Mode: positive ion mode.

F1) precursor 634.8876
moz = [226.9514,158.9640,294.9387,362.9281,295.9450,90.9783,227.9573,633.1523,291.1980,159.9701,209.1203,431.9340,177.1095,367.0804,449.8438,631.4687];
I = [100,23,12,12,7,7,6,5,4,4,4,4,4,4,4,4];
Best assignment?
Reads as inorganic or metal-containing ion. tR 2280 s.

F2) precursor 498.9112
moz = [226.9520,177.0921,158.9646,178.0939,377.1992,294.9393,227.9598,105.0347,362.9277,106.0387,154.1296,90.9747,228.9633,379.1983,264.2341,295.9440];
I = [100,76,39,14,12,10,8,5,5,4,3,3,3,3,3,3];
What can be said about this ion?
Reads as inorganic or metal-containing ion. This scan alone may not settle the call. tR 2281 s.

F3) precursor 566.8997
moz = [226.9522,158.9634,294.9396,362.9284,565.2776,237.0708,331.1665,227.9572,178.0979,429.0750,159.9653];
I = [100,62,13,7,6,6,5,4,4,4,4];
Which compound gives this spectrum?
Reads as inorganic or metal-containing ion. tR 2279 s.

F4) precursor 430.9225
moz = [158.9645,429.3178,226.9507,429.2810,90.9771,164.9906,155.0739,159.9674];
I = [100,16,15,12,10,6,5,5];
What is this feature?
Reads as inorganic or metal-containing ion. tR 2279 s.

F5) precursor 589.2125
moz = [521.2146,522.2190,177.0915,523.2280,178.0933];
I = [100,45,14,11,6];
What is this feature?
Ranked ion formulas (unconfirmed): C25H38ClN4O8S+ 0.09. tR 2277 s.

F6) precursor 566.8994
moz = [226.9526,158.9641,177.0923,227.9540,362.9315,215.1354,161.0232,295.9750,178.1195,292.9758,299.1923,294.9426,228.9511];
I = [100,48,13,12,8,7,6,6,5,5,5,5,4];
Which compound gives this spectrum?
Reads as inorganic or metal-containing ion. tR 2277 s.

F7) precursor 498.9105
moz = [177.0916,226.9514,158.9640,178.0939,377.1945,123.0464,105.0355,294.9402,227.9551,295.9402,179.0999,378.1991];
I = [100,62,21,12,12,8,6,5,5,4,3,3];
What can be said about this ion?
Reads as inorganic or metal-containing ion. This scan alone may not settle the call. tR 2279 s.

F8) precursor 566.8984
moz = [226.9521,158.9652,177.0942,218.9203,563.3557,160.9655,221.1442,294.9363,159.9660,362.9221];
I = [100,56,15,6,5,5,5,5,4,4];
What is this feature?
Reads as salt cluster ion (C8O8F12Na5+). tR 2275 s.

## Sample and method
Sample origin: Pseudomonas aeruginosa
Instrument: maXis
Preparation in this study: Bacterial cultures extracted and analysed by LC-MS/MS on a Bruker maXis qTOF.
Treatment: pyocyanin
Genotype: phzF2 transposon insertion mutant
Strain: PAO1 phzF2 transposon mutant
Study: Paeruginosa PAO1 - PhzF2 metabolomics
MassIVE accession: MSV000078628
